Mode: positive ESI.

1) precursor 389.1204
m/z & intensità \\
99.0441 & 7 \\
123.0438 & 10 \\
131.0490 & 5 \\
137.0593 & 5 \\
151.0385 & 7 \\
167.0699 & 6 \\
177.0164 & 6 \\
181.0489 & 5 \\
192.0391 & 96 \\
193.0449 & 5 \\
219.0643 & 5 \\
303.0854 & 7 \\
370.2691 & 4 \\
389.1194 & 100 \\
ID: By mass alone: 123.0438 C7H7O2+, 99.0441 C5H7O2+. No formula scored well. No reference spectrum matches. Retention time: 187 s.

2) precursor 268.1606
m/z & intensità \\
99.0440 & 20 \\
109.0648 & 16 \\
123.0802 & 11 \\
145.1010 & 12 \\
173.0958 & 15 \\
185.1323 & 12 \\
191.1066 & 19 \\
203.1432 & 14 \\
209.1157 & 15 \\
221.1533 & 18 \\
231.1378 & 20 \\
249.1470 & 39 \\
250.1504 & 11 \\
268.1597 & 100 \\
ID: No formula scored well. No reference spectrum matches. Retention time: 168 s.

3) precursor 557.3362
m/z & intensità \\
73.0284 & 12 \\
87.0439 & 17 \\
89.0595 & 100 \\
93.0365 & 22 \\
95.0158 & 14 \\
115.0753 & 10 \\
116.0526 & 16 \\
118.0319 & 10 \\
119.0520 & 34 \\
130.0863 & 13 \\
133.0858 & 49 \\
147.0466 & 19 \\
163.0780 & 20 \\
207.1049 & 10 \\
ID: By mass alone: 133.0858 C6H13O3+, 130.0863 C6H12NO2+, 115.0753 C6H11O2+, 89.0595 C4H9O2+, 87.0439 C4H7O2+, 73.0284 C3H5O2+. Often a marker: 133.0858 (polyethylene glycol unit), 89.0595 (polyethylene glycol unit); isomers are possible. Candidate ion formulas, none certain: C27H49N4O6S+, score 0.10. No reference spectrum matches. Retention time: 623 s.

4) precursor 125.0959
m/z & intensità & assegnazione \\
55.0545 & 14 & C4H7+ (loss of C4H6O) \\
69.0335 & 25 & C4H5O+ (loss of C4H8) \\
79.0542 & 21 & C6H7+ (loss of C2H6O) \\
80.0493 & 18 &  \\
81.0698 & 24 & C6H9+ (loss of C2H4O) \\
83.0491 & 43 & C5H7O+ (loss of C3H6) \\
83.0601 & 11 &  \\
84.0442 & 16 &  \\
97.0284 & 22 &  \\
97.0647 & 31 & C6H9O+ (loss of C2H4) \\
97.1013 & 9 & C7H13+ (loss of CO) \\
107.0855 & 52 & C8H11+ (loss of H2O) \\
108.0442 & 17 &  \\
125.0970 & 100 &  \\
ID: Ion C8H13O+, likely [M+H]+ of C8H12O; structure open. (p = 0.80). Retention time: 321 s.

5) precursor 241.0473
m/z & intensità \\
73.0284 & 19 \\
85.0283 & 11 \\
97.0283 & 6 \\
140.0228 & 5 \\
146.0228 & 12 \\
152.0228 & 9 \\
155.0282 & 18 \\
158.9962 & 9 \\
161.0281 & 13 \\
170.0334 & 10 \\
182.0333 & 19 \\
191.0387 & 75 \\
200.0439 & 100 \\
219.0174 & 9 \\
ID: By mass alone: 97.0283 C5H5O2+, 85.0283 C4H5O2+, 73.0284 C3H5O2+. No formula scored well. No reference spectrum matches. Retention time: 20 s.

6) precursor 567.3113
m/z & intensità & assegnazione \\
71.0855 & 7 & C5H11+ \\
89.0596 & 7 & C4H9O2+ \\
97.1011 & 6 & C7H13+ \\
105.0334 & 12 & C7H5O+ \\
107.0855 & 6 & C8H11+ \\
125.0960 & 11 &  \\
149.0596 & 94 & C9H9O2+ \\
189.1121 & 9 & C9H17O4+ \\
193.0858 & 27 & C11H13O3+ \\
211.0940 & 12 & C9H16NaO4+ \\
227.1274 & 11 & C12H19O4+ \\
379.2087 & 20 & C19H32NaO6+ \\
437.2142 & 7 & C21H34NaO8+ \\
567.3100 & 100 & C28H48NaO10+ (precursor) \\
ID: Ion formula probably C28H48NaO10+. Retention time: 404 s.

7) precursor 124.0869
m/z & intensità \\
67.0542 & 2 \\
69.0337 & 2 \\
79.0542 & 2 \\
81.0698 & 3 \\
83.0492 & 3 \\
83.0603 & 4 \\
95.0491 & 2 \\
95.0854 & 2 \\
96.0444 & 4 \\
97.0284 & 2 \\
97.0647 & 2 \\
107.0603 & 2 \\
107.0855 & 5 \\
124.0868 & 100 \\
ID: Ion formula C6H10N3+; adduct and structure open. Retention time: 334 s.

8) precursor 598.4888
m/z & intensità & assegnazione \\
55.0545 & 85 & C4H7+ \\
57.0701 & 29 & C4H9+ \\
59.0493 & 100 & C3H7O+ \\
71.0492 & 20 & C4H7O+ \\
71.0856 & 34 & C5H11+ \\
73.0647 & 88 & C4H9O+ \\
85.1011 & 20 & C6H13+ \\
89.0596 & 63 &  \\
95.0854 & 19 & C7H11+ \\
109.1008 & 18 & C8H13+ \\
131.1066 & 77 & C7H15O2+ \\
133.0857 & 42 &  \\
149.1171 & 26 & C7H17O3+ \\
255.2315 & 16 & C16H31O2+ \\
ID: Ion formula probably C31H68NO9+. (p = 0.55). Retention time: 469 s.
Possible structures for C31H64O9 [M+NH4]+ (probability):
  OCCCCOCCCCOCCCCOCCCCOCCCCOCCCCOCCCCOCCCO (in silico): 11%
  not listed: 89%

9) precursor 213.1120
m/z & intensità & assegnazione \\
81.0698 & 13 & C6H9+ \\
93.0698 & 18 & C7H9+ \\
105.0334 & 33 & C7H5O+ \\
106.0367 & 44 &  \\
107.0854 & 30 & C8H11+ \\
121.1010 & 30 & C9H13+ (loss of C2H4O4) \\
131.0854 & 26 & C10H11+ (loss of CH6O4) \\
149.0596 & 32 & C9H9O2+ (loss of C2H8O2) \\
149.0959 & 93 & C10H13O+ (loss of CH2O2 + H2O) \\
150.0629 & 100 &  \\
151.0650 & 16 &  \\
167.1065 & 23 & C10H15O2+ (loss of CH2O2) \\
195.1013 & 13 & C11H15O3+ (loss of H2O) \\
213.1115 & 90 & C11H17O4+ (precursor) \\
ID: Ion C11H17O4+, likely [M+H]+ of C11H16O4; structure open. (p = 0.82). Retention time: 216 s.

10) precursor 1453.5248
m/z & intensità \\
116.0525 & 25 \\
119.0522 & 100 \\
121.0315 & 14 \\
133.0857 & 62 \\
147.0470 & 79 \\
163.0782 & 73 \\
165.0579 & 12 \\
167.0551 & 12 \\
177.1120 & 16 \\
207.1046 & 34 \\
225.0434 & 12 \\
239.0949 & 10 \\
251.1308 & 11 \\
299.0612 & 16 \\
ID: By mass alone: 133.0857 C6H13O3+. Often a marker: 133.0857 (polyethylene glycol unit); isomers are possible. No formula scored well. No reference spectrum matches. Retention time: 713 s.

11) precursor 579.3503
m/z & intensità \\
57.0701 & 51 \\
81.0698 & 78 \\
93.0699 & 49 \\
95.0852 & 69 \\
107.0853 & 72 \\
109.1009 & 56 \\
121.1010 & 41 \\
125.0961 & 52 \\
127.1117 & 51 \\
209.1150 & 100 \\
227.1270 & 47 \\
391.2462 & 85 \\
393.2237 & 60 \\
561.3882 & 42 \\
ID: By mass alone: 127.1117 C8H15O+, 121.1010 C9H13+, 109.1009 C8H13+, 107.0853 C8H11+, 95.0852 C7H11+, 93.0699 C7H9+, 81.0698 C6H9+, 57.0701 C4H9+. No formula scored well. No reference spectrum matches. Retention time: 454 s.

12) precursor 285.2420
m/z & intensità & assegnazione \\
67.0543 & 30 & C5H7+ \\
69.0698 & 47 & C5H9+ \\
81.0698 & 72 & C6H9+ \\
83.0854 & 37 & C6H11+ \\
95.0854 & 100 & C7H11+ \\
97.1011 & 33 & C7H13+ \\
109.1010 & 50 & C8H13+ \\
123.1168 & 27 & C9H15+ \\
133.1006 & 25 & C10H13+ \\
203.1791 & 48 & C15H23+ (loss of C2H10O3) \\
211.2053 & 90 & C14H27O+ (loss of C3H6O2) \\
221.1896 & 37 & C15H25O+ (loss of C2H8O2) \\
239.2000 & 31 & C15H27O2+ (loss of C2H6O) \\
253.0855 & 35 &  \\
ID: Ion C17H33O3+, likely [M+H]+ of C17H32O3; structure open. (p = 0.75). Retention time: 388 s.

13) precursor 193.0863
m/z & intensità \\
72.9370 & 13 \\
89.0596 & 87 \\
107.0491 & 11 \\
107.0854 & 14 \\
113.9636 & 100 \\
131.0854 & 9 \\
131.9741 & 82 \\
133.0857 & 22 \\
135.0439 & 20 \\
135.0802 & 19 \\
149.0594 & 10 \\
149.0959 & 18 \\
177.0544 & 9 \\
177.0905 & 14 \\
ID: Losses from the precursor: CO2 to 149.0959, C3H2O3 to 107.0854. By mass alone: 149.0959 C10H13O+, 135.0802 C9H11O+, 131.0854 C10H11+, 107.0854 C8H11+, 107.0491 C7H7O+. No formula scored well. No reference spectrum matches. Retention time: 49 s.

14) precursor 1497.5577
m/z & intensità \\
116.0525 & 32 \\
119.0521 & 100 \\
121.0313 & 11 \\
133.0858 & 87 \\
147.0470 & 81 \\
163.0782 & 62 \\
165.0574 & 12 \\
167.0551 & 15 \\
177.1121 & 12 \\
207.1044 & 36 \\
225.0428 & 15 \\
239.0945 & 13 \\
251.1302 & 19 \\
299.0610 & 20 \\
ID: By mass alone: 133.0858 C6H13O3+. Often a marker: 133.0858 (polyethylene glycol unit); isomers are possible. No formula scored well. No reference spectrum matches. Retention time: 707 s.

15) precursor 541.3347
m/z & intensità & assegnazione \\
67.0542 & 39 & C5H7+ \\
81.0698 & 33 & C6H9+ \\
83.0854 & 35 & C6H11+ \\
93.0698 & 30 & C7H9+ \\
95.0853 & 37 & C7H11+ \\
97.1011 & 57 & C7H13+ \\
107.0854 & 38 & C8H11+ \\
109.1011 & 56 & C8H13+ \\
125.0960 & 100 &  \\
143.1067 & 27 & C8H15O2+ \\
153.0908 & 28 & C9H13O2+ \\
189.1121 & 65 & C9H17O4+ \\
227.1274 & 41 & C12H19O4+ \\
369.2271 & 24 & C20H33O6+ \\
ID: Ion formula probably C29H49O9+. This scan alone may not settle the call. (p = 0.59). Retention time: 359 s.

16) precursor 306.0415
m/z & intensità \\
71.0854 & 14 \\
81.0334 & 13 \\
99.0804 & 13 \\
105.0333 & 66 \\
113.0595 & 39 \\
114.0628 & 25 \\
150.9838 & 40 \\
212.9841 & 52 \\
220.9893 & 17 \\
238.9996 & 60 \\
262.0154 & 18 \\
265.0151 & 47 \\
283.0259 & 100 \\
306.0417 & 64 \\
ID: Likely iron adduct ion: FeC13H16NO4+. (p = 0.60). Retention time: 361 s.

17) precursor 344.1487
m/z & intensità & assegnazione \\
105.0333 & 38 & C7H5O+ \\
123.0438 & 15 & C7H7O2+ \\
163.0751 & 55 & C10H11O2+ \\
164.0786 & 9 &  \\
165.0544 & 15 & C9H9O3+ \\
181.0493 & 89 & C9H9O4+ \\
182.0527 & 18 &  \\
193.0495 & 29 & C10H9O4+ \\
211.0751 & 87 & C14H11O2+ \\
225.0914 & 9 & C15H13O2+ \\
263.1060 & 12 & C18H15O2+ (loss of CH7NO3) \\
285.1119 & 35 & C17H17O4+ (loss of C2H5NO) \\
291.1000 & 8 &  \\
344.1479 & 100 & C19H22NO5+ (precursor) \\
ID: Ion C19H22NO5+, likely [M+NH4]+ of C19H18O5; structure open. (p = 0.81). Retention time: 86 s.

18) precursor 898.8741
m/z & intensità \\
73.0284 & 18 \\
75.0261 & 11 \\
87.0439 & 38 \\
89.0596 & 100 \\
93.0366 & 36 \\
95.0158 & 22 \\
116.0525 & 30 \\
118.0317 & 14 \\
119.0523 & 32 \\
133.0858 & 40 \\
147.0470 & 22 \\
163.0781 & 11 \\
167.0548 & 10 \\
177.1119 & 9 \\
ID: By mass alone: 133.0858 C6H13O3+, 89.0596 C4H9O2+, 87.0439 C4H7O2+, 73.0284 C3H5O2+. Often a marker: 133.0858 (polyethylene glycol unit), 89.0596 (polyethylene glycol unit); isomers are possible. No formula scored well. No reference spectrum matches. Retention time: 712 s.

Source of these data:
Source given for the study: built environment
Instrument: Q Exactive
Surface location: elevator_floorButton
Material: metal surface swab
Method: C18 positive ESI Q Exactive Plus
Setting: teaching building
Extract: 50% ethanol
Dataset: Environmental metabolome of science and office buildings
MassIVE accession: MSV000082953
